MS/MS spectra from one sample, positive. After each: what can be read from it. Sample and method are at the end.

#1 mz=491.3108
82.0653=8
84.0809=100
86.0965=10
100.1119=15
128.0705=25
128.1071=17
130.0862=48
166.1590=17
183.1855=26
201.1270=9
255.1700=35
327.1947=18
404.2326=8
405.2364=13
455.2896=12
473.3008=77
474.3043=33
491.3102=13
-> Ion formula probably C27H43N2O6+. RT 4.0 min.
Peaks: 82.0653 C5H8N+ | 84.0809 C5H10N+ | 86.0965 C5H12N+ | 100.1119 C6H14N+ | 128.0705 C6H10NO2+ | 128.1071 C7H14NO+ | 130.0862 C6H12NO2+ | 166.1590 C11H20N+ | 183.1855 C11H23N2+ | 201.1270 C14H17O+ | 255.1700 C13H23N2O3+ | 327.1947 C21H27O3+ | 405.2364 C22H33N2O5+ (loss of C5H10O) | 455.2896 C27H39N2O4+ (loss of 2 H2O) | 473.3008 C27H41N2O5+ (loss of H2O) | 491.3102 C27H43N2O6+ precursor

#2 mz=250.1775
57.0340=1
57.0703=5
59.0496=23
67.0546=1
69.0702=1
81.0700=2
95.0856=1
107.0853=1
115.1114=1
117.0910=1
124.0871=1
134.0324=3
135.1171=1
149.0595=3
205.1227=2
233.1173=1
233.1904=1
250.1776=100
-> C13H25NNaO2+; most likely C13H25NO2 as [M+Na]+. No structure assigned. This ion alone may not settle the call. RT 4.0 min.
Peaks: 57.0703 C4H9+ | 59.0496 C3H7O+ | 67.0546 C5H7+ | 81.0700 C6H9+ | 95.0856 C7H11+ | 107.0853 C8H11+ | 117.0910 C6H13O2+ | 250.1776 C13H25NNaO2+ precursor

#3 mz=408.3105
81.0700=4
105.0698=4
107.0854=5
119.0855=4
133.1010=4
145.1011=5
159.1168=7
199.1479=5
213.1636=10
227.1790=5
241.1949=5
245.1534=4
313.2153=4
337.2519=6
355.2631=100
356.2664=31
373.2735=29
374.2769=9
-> Tentatively 7alpha-hydroxy-3-oxo-5beta-cholan-24-oate, CC(CCC(=O)O)C1CCC2C3C(O)CC4CC(=O)CCC4(C)C3CCC12C or a related isomer (C24H38O4, [M+NH4]+). Likely class: Steroids and steroid derivatives. RT 3.8 min.
Candidates for C24H38O4 [M+NH4]+, with the chance of each: Apocholic acid, CC(CCC(=O)O)C1CCC2=C3CCC4CC(O)CCC4(C)C3CC(O)C21C, p=30% | 7alpha-hydroxy-3-oxo-5beta-cholan-24-oate, CC(CCC(=O)O)C1CCC2C3C(O)CC4CC(=O)CCC4(C)C3CCC12C, p=12% | other, p=58%
Peaks: 81.0700 C6H9+ | 105.0698 C8H9+ | 107.0854 C8H11+ | 119.0855 C9H11+ | 133.1010 C10H13+ | 145.1011 C11H13+ | 159.1168 C12H15+ | 199.1479 C15H19+ | 213.1636 C16H21+ | 313.2153 C21H29O2+ (loss of C3H13NO2) | 337.2519 C24H33O+ (loss of H9NO3) | 355.2631 C24H35O2+ (loss of 2 H2O + NH3) | 373.2735 C24H37O3+ (loss of H2O + NH3)

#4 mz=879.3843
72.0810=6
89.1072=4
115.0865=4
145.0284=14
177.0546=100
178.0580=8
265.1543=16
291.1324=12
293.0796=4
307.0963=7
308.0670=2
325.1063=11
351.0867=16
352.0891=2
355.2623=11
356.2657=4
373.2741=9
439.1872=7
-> Ion formula probably C48H55N4O12+. RT 3.8 min.
Peaks: 72.0810 C4H10N+ | 115.0865 C5H11N2O+ | 145.0284 C9H5O2+ | 177.0546 C10H9O3+ | 265.1543 C14H21N2O3+ | 291.1324 C15H19N2O4+ | 325.1063 C19H17O5+ | 355.2623 C24H35O2+ | 373.2741 C24H37O3+ | 439.1872 C24H27N2O6+

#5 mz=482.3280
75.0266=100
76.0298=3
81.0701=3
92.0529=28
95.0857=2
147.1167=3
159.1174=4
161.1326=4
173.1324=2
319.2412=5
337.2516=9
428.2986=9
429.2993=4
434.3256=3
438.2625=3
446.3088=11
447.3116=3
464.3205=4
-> Tentatively CSCCNC(=O)CCC(C)C1CCC2C3C(O)C(O)C4CC(O)CCC4(C)C3CCC12C (C27H47NO4S, [M+H]+). Likely class: Steroids and steroid derivatives. RT 4.0 min.
Candidates for C27H47NO4S [M+H]+, with the chance of each: CSCCNC(=O)CCC(C)C1CCC2C3C(O)C(O)C4CC(O)CCC4(C)C3CCC12C, p=58% | CSCCNC(=O)CCC(C)C1CCC2C3C(O)CC4CC(O)CCC4(C)C3CC(O)C12C, p=17% | other, p=25%
Peaks: 75.0266 C3H7S+ | 92.0529 C3H10NS+ | 161.1326 C12H17+ | 319.2412 C24H31+ | 337.2516 C24H33O+ | 428.2986 C27H42NOS+ (loss of 3 H2O) | 446.3088 C27H44NO2S+ (loss of 2 H2O)

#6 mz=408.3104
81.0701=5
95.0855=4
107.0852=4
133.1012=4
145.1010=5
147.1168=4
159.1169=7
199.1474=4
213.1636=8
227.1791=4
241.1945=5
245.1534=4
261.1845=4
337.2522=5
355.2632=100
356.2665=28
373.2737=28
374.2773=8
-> Tentatively 7alpha-hydroxy-3-oxo-5beta-cholan-24-oate, CC(CCC(=O)O)C1CCC2C3C(O)CC4CC(=O)CCC4(C)C3CCC12C or a related isomer (C24H38O4, [M+NH4]+). Likely class: Steroids and steroid derivatives. RT 4.1 min.
Candidates for C24H38O4 [M+NH4]+, with the chance of each: Apocholic acid, CC(CCC(=O)O)C1CCC2=C3CCC4CC(O)CCC4(C)C3CC(O)C21C, p=30% | 7alpha-hydroxy-3-oxo-5beta-cholan-24-oate, CC(CCC(=O)O)C1CCC2C3C(O)CC4CC(=O)CCC4(C)C3CCC12C, p=12% | other, p=58%
Peaks: 81.0701 C6H9+ | 95.0855 C7H11+ | 107.0852 C8H11+ | 133.1012 C10H13+ | 145.1010 C11H13+ | 159.1169 C12H15+ | 213.1636 C16H21+ | 261.1845 C17H25O2+ | 337.2522 C24H33O+ (loss of H9NO3) | 355.2632 C24H35O2+ (loss of 2 H2O + NH3) | 373.2737 C24H37O3+ (loss of H2O + NH3)

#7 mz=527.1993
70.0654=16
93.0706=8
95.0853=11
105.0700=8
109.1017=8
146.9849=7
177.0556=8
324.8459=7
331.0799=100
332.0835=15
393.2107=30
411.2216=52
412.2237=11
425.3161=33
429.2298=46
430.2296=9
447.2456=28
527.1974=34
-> Small ions: 109.1017 C8H13+, 105.0700 C8H9+, 95.0853 C7H11+, 93.0706 C7H9+, 70.0654 C4H8N+. RT 4.1 min.

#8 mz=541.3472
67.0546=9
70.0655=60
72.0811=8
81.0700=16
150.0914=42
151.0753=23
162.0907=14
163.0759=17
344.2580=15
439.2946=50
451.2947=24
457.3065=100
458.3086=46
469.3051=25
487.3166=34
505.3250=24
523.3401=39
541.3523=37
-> Ion formula probably C28H49N2O8+. RT 3.8 min.
Peaks: 67.0546 C5H7+ | 70.0655 C4H8N+ | 72.0811 C4H10N+ | 81.0700 C6H9+ | 150.0914 C9H12NO+ | 151.0753 C9H11O2+ | 162.0907 C10H12NO+ | 163.0759 C10H11O2+ | 344.2580 C22H34NO2+ | 439.2946 C27H39N2O3+ | 451.2947 C28H39N2O3+ (loss of H10O5) | 457.3065 C27H41N2O4+ (loss of CH8O4) | 469.3051 C28H41N2O4+ (loss of H8O4) | 487.3166 C28H43N2O5+ (loss of 3 H2O) | 505.3250 C28H45N2O6+ (loss of 2 H2O) | 523.3401 C28H47N2O7+ (loss of H2O) | 541.3523 C28H49N2O8+ precursor

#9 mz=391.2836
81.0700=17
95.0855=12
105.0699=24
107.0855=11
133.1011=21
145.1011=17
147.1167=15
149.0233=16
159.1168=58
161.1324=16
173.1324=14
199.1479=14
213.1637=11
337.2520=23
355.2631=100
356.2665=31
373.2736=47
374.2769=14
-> Likely cholic acid, CC(CCC(=O)O)C1CCC2C3C(O)CC4CC(O)CCC4(C)C3CC(O)C12C or a close isomer (C24H40O5, [M+H-H2O]+). Likely class: Steroids and steroid derivatives. RT 4.0 min.
Candidates, with the chance of each: cholic acid, CC(CCC(=O)O)C1CCC2C3C(O)CC4CC(O)CCC4(C)C3CC(O)C12C as [M+H-H2O]+, p=35% | CC(CCC(=O)O)C1CCC2C3CCC4CC(O)CCC4(C)C34OC4CC12C as [M+H]+, p=4% | 3beta-Hydroxy-11-oxo-5beta-cholan-24-oic Acid, CC(CCC(=O)O)C1CCC2C3CCC4CC(O)CCC4(C)C3C(=O)CC12C as [M+H]+, p=4% | CC(CCC(=O)O)C1CCC2C3C(O)CC4CC(O)CCC4(C)C3C(O)CC12C as [M+H-H2O]+, p=4% | 3alpha,12alpha,15alpha-Trihydroxy-5beta-cholan-24-oic Acid, CC(CCC(=O)O)C1CC(O)C2C3CCC4CC(O)CCC4(C)C3CC(O)C12C as [M+H-H2O]+, p=4% | other, p=49%
Peaks: 81.0700 C6H9+ | 95.0855 C7H11+ | 105.0699 C8H9+ | 107.0855 C8H11+ | 133.1011 C10H13+ | 145.1011 C11H13+ | 147.1167 C11H15+ | 149.0233 C8H5O3+ | 159.1168 C12H15+ | 161.1324 C12H17+ | 173.1324 C13H17+ | 199.1479 C15H19+ | 213.1637 C16H21+ | 337.2520 C24H33O+ (loss of 3 H2O) | 355.2631 C24H35O2+ (loss of 2 H2O) | 373.2736 C24H37O3+ (loss of H2O)

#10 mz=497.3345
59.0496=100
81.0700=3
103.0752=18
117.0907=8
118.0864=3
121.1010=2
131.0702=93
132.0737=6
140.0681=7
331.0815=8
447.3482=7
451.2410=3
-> Ion formula probably C24H49O10+. This scan alone may not settle the call. RT 4.0 min.
Candidates for C24H48O10 [M+H]+, with the chance of each: CC(O)COC(C)COC(C)COC(C)COC(C)COC(C)COC(C)COC(C)C(=O)O (in silico), p=13% | CC(O)COC(C)COC(C)COC(C)C(=O)OC(C)COC(C)COC(C)COC(C)CO, p=4% | CC(O)COC(C)COC(C)COC(C)COC(C)COC(C)COC(C)COCCC(=O)O, p=3% | other, p=80%
Peaks: 59.0496 C3H7O+ | 103.0752 C5H11O2+ | 117.0907 C6H13O2+ | 131.0702 C6H11O3+

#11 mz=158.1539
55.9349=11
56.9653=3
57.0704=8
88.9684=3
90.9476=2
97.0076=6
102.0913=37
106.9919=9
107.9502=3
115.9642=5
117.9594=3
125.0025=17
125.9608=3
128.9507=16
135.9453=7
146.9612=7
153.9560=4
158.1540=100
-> C9H20NO+; most likely C9H19NO as [M+H]+. No structure assigned. RT 4.0 min.

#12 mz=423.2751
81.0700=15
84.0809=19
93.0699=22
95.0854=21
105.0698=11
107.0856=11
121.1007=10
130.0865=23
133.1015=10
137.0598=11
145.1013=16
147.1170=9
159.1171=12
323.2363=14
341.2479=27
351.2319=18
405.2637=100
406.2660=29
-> Candidate ion formulas, none certain: C25H35N4O2+ (94% of fragment height). The first would be C25H34N4O2 as [M+H]+. If C25H35N4O2+: fragment formulas: 405.2637 C25H33N4O+, 341.2479 C23H33O2+, 323.2363 C23H31O+, 159.1171 C12H15+, 147.1170 C11H15+, 145.1013 C11H13+, 137.0598 C8H9O2+, 133.1015 C10H13+, 130.0865 C6H12NO2+, 121.1007 C9H13+, 107.0856 C8H11+, 105.0698 C8H9+, 95.0854 C7H11+, 93.0699 C7H9+, 84.0809 C5H10N+, 81.0700 C6H9+. Precursor loses H2O to 405.2637. RT 4.2 min.

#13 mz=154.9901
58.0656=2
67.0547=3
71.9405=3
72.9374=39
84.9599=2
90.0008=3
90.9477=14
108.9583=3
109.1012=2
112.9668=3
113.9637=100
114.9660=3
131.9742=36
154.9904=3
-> Reads as inorganic or metal-containing ion. RT 4.2 min.

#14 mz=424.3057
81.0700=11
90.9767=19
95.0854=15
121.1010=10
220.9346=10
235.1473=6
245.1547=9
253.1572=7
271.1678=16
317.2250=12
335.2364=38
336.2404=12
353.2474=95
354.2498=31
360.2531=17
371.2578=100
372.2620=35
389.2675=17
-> Likely 3-Dehydrocholic acid, CC(CCC(=O)O)C1CCC2C3C(O)CC4CC(=O)CCC4(C)C3CC(O)C12C or a close isomer (C24H38O5, [M+NH4]+). Likely class: Steroids and steroid derivatives. RT 4.0 min.
Candidates for C24H38O5 [M+NH4]+, with the chance of each: 3-Dehydrocholic acid, CC(CCC(=O)O)C1CCC2C3C(O)CC4CC(=O)CCC4(C)C3CC(O)C12C, p=37% | other, p=63%
Peaks: 81.0700 C6H9+ | 95.0854 C7H11+ | 121.1010 C9H13+ | 335.2364 C24H31O+ (loss of H11NO4) | 353.2474 C24H33O2+ (loss of H9NO3) | 360.2531 C22H34NO3+ (loss of C2H8O2) | 371.2578 C24H35O3+ (loss of 2 H2O + NH3) | 389.2675 C24H37O4+ (loss of H2O + NH3)

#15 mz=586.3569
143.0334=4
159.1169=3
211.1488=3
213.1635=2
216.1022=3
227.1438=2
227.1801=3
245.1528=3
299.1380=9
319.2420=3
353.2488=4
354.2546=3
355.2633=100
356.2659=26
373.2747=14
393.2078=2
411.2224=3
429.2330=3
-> C30H52NO10+; most likely C30H48O10 as [M+NH4]+. No structure assigned. Some main peaks are unassigned, so the spectrum may be mixed. RT 4.2 min.

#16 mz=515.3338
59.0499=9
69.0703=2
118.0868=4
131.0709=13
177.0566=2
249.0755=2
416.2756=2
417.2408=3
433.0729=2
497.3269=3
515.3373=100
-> Candidate ion formulas, none certain: C26H47N2O8+ (84% of fragment height). Small ions: 131.0709 C6H11O3+, 118.0868 C5H12NO2+, 69.0703 C5H9+, 59.0499 C3H7O+. RT 3.8 min.

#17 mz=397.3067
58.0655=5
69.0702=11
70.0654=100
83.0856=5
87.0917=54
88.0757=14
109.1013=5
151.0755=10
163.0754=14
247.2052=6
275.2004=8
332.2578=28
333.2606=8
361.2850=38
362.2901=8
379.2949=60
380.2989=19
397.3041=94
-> Ion formula probably C22H41N2O4+. RT 4.1 min.
Peaks: 58.0655 C3H8N+ | 69.0702 C5H9+ | 70.0654 C4H8N+ | 83.0856 C6H11+ | 87.0917 C4H11N2+ | 88.0757 C4H10NO+ | 109.1013 C8H13+ | 151.0755 C9H11O2+ | 163.0754 C10H11O2+ | 247.2052 C17H27O+ | 332.2578 C21H34NO2+ (loss of CH7NO2) | 361.2850 C22H37N2O2+ (loss of 2 H2O) | 379.2949 C22H39N2O3+ (loss of H2O) | 397.3041 C22H41N2O4+ precursor

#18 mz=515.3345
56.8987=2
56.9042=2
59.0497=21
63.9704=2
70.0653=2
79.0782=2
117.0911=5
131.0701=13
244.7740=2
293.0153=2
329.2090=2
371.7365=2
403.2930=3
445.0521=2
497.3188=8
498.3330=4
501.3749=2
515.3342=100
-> Ion formula probably C31H47O6+. This scan alone may not settle the call. RT 4.2 min.
Peaks: 59.0497 C3H7O+ | 117.0911 C6H13O2+ | 131.0701 C6H11O3+ | 498.3330 C31H46O5+• | 515.3342 C31H47O6+ precursor

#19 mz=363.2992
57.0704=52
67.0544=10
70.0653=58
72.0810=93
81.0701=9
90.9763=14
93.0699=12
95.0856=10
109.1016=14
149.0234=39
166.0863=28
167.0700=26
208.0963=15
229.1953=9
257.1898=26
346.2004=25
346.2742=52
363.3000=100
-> Ion formula probably C22H39N2O2+. RT 4.1 min.
Peaks: 57.0704 C4H9+ | 67.0544 C5H7+ | 70.0653 C4H8N+ | 72.0810 C4H10N+ | 81.0701 C6H9+ | 93.0699 C7H9+ | 95.0856 C7H11+ | 109.1016 C8H13+ | 166.0863 C9H12NO2+ | 229.1953 C17H25+ | 346.2742 C22H36NO2+ (loss of NH3) | 363.3000 C22H39N2O2+ precursor

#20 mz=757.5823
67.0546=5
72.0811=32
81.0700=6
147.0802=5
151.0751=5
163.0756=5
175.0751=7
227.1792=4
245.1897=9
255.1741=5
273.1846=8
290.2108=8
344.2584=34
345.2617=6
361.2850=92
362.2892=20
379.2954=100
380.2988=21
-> Ion formula probably C44H77N4O6+. RT 3.9 min.
Peaks: 67.0546 C5H7+ | 72.0811 C4H10N+ | 81.0700 C6H9+ | 147.0802 C10H11O+ | 151.0751 C9H11O2+ | 163.0756 C10H11O2+ | 175.0751 C11H11O2+ | 227.1792 C17H23+ | 245.1897 C17H25O+ | 255.1741 C18H23O+ | 273.1846 C18H25O2+ | 290.2108 C18H28NO2+ | 344.2584 C22H34NO2+ | 361.2850 C22H37N2O2+ | 379.2954 C22H39N2O3+

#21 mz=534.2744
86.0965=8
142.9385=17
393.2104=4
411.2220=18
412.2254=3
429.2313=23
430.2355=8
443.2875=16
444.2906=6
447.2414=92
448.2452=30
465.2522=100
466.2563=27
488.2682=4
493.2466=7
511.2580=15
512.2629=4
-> Candidate ion formulas, none certain: C25H44NO9S+ (85% of fragment height). Small ions: 86.0965 C5H12N+. RT 3.9 min.

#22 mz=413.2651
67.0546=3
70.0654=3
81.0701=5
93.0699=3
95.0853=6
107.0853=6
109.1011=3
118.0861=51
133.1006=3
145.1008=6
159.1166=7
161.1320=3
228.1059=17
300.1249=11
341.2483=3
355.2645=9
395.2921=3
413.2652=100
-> Ion formula probably C24H38NaO4+. This scan alone may not settle the call. RT 3.9 min.

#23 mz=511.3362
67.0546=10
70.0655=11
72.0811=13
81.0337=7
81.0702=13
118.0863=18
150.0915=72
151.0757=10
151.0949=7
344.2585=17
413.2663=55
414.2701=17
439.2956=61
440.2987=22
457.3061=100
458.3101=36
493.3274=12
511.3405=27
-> C27H47N2O7+; most likely C27H46N2O7 as [M+H]+. No structure assigned. This scan alone may not settle the call. RT 3.9 min.
Peaks: 67.0546 C5H7+ | 70.0655 C4H8N+ | 72.0811 C4H10N+ | 81.0337 C5H5O+ | 81.0702 C6H9+ | 118.0863 C5H12NO2+ | 150.0915 C9H12NO+ | 151.0757 C9H11O2+ | 344.2585 C22H34NO2+ | 439.2956 C27H39N2O3+ (loss of H8O4) | 457.3061 C27H41N2O4+ (loss of 3 H2O) | 493.3274 C27H45N2O6+ (loss of H2O) | 511.3405 C27H47N2O7+ precursor

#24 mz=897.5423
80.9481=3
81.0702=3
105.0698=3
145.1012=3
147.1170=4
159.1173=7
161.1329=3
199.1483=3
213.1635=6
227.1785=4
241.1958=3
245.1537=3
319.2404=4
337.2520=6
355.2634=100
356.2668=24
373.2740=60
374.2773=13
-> Ion formula probably C48H78N2NaO12+. This ion alone may not settle the call. RT 3.9 min.
Peaks: 159.1173 C12H15+ | 213.1635 C16H21+ | 227.1785 C17H23+ | 355.2634 C24H35O2+ | 373.2740 C24H37O3+

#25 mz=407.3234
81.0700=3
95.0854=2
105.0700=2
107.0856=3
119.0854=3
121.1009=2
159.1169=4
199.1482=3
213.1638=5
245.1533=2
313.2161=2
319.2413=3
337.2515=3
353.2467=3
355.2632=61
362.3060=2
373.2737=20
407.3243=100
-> The ion is C22H44N2NaO3+. This ion alone may not settle the call. RT 4.2 min.

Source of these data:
Sample origin: Mus musculus
Acquired on: Q Exactive
Study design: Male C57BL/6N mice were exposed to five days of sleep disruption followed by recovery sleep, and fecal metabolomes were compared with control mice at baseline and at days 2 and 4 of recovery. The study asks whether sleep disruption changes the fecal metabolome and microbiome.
Sample: material: feces; strain: C57BL/6N; method: C18 UHPLC, Q Exactive, positive mode
Study: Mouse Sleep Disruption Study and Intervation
